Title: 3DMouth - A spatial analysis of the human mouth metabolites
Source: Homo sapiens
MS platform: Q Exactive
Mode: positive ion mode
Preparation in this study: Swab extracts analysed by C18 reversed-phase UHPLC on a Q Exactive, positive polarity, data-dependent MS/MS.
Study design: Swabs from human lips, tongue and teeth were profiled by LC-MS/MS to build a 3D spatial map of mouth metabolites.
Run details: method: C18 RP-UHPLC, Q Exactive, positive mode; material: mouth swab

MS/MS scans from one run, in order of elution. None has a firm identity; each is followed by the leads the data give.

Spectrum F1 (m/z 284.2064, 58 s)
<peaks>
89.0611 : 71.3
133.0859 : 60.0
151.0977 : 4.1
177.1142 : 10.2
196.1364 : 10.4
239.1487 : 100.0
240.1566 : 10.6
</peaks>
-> Tentatively 3,6,9,12,15-Pentaoxaheptadecan-1-ol, CCOCCOCCOCCOCCOCCO (C12H26O6, [M+NH4]+). Class: Organooxygen compounds.
Possible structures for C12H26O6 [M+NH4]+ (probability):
- 3,6,9,12,15-Pentaoxaheptadecan-1-ol, CCOCCOCCOCCOCCOCCO: 0.55
- other: 0.45
Peak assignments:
- 89.0611 C4H9O2+
- 151.0977 C6H15O4+
- 239.1487 C10H23O6+ (C2H7N lost)

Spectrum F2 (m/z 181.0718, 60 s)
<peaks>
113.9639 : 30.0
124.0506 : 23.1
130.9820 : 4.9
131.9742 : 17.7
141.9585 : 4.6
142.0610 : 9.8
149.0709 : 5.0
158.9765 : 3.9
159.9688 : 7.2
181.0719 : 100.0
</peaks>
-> Composition C7H9N4O2+; not identified further.

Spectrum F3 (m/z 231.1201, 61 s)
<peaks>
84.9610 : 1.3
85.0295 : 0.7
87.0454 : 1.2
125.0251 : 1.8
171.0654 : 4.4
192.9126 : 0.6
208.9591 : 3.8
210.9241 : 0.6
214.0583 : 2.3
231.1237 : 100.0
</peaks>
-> Best ion formula, uncertain: C9H20NaO5+.

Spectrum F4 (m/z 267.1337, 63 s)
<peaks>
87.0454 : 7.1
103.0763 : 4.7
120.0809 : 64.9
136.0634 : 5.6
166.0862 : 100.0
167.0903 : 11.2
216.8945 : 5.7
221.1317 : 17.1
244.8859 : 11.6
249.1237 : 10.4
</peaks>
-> [M+H]+ of C13H18N2O4; probably H-Thr-Phe-OH, CC(O)C(N)C(=O)NC(Cc1ccccc1)C(=O)O or a near isomer. Class: Carboxylic acids and derivatives.
Possible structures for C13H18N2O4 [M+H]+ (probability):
- H-Thr-Phe-OH, CC(O)C(N)C(=O)NC(Cc1ccccc1)C(=O)O: 0.83
- other: 0.17
Peak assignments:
- 87.0454 C4H7O2+
- 103.0763 C5H11O2+
- 120.0809 C8H10N+
- 166.0862 C9H12NO2+
- 249.1237 C13H17N2O3+ (H2O lost)

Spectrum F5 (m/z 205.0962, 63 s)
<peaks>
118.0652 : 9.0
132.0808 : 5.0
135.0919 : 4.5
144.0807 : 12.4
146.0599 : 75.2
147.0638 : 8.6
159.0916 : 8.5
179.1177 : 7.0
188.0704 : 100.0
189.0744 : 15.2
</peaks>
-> Likely Tryptophan, NC(Cc1c[nH]c2ccccc12)C(=O)O (C11H12N2O2, [M+H]+). Class: Indoles and derivatives.
Possible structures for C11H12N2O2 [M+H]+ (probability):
- Tryptophan, NC(Cc1c[nH]c2ccccc12)C(=O)O: 0.84
- other: 0.16
Peak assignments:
- 118.0652 C8H8N+ (C3H5NO2 lost)
- 132.0808 C9H10N+ (C2H3NO2 lost)
- 135.0919 C8H11N2+ (C3H2O2 lost)
- 144.0807 C10H10N+ (CH3NO2 lost)
- 146.0599 C9H8NO+ (C2H5NO lost)
- 159.0916 C10H11N2+ tryptophan immonium
- 188.0704 C11H10NO2+ (NH3 lost)

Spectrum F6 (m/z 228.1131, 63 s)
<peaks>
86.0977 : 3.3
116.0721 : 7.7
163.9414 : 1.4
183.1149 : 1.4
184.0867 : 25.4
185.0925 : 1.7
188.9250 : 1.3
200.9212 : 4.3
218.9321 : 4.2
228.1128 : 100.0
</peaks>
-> Best ion formula, uncertain: C13H14N3O+.
Peak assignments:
- 184.0867 C11H10N3+ (C2H4O lost)
- 228.1128 C13H14N3O+ (precursor)

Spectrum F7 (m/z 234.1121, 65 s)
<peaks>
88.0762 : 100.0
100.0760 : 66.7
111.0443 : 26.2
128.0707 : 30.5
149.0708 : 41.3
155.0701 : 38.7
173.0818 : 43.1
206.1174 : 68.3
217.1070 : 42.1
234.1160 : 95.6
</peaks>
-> Best ion formula, uncertain: C13H16NO3+.
Peak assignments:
- 88.0762 C4H10NO+
- 100.0760 C5H10NO+
- 111.0443 C6H7O2+
- 128.0707 C6H10NO2+
- 206.1174 C12H16NO2+ (CO lost)

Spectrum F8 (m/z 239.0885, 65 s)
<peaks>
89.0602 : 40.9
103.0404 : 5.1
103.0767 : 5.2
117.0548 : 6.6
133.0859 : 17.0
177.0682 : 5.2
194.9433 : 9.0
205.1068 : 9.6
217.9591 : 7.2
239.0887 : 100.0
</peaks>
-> Tentatively Lactone G (AA-DEG), O=C1CCCCC(=O)OCCOCCO1 (C10H16O5, [M+Na]+). This ion alone may not settle the call.
Peak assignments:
- 89.0602 C4H9O2+
- 103.0404 C4H7O3+
- 103.0767 C5H11O2+
- 117.0548 C5H9O3+
- 239.0887 C10H16NaO5+ (precursor)

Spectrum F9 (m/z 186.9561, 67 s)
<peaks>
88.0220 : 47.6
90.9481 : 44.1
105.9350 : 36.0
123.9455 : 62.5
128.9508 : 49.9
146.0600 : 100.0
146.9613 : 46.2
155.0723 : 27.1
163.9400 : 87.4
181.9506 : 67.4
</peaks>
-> Likely inorganic or metal-containing ion.

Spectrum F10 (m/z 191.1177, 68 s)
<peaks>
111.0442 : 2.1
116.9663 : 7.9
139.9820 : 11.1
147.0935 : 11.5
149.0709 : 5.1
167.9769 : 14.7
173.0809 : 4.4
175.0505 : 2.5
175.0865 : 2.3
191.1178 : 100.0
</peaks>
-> Best ion formula, uncertain: C11H15N2O+. This scan alone may not settle the call.

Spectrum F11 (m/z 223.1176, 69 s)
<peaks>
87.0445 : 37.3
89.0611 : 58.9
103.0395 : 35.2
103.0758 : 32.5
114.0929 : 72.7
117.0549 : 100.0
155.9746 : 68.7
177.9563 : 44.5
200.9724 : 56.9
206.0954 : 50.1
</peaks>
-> Ion C9H19O6+, likely [M+H]+ of C9H18O6; structure open. Some main peaks are unassigned, so the spectrum may be mixed.

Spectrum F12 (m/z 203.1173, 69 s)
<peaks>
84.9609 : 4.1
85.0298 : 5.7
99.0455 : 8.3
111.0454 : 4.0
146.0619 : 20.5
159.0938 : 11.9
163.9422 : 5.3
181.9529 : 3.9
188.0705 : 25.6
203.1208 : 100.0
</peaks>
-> Composition C12H15N2O+; not identified further. This scan alone may not settle the call.

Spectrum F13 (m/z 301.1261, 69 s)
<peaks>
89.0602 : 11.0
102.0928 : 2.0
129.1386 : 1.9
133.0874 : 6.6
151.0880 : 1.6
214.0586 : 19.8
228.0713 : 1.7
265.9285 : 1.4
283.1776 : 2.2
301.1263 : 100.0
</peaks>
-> Ion C13H18N4NaO3+, likely [M+Na]+ of C13H18N4O3; structure open. This ion alone may not settle the call.
Peak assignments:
- 102.0928 C5H12NO+
- 151.0880 C8H11N2O+
- 214.0586 C9H9N3NaO2+ (C4H9NO lost)
- 301.1263 C13H18N4NaO3+ (precursor)

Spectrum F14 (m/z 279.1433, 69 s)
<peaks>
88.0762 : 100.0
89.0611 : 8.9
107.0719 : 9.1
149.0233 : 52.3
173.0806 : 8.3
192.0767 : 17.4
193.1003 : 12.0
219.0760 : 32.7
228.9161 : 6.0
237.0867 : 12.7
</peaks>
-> Ion C13H19N4O3+, likely [M+H]+ of C13H18N4O3; structure open.
Peak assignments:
- 88.0762 C4H10NO+
- 107.0719 C4H11O3+
- 149.0233 C8H5O3+
- 192.0767 C9H10N3O2+ (C4H9NO lost)
- 219.0760 C11H11N2O3+ (C2H8N2 lost)

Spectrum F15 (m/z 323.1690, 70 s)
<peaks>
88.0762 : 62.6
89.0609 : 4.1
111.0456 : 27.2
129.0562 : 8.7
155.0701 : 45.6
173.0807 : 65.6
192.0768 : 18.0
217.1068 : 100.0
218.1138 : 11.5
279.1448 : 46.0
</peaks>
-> Best ion formula, uncertain: C14H27O8+.
Peak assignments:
- 89.0609 C4H9O2+
- 111.0456 C6H7O2+
- 129.0562 C6H9O3+
- 173.0807 C8H13O4+
- 217.1068 C10H17O5+
- 279.1448 C12H23O7+ (C2H4O lost)
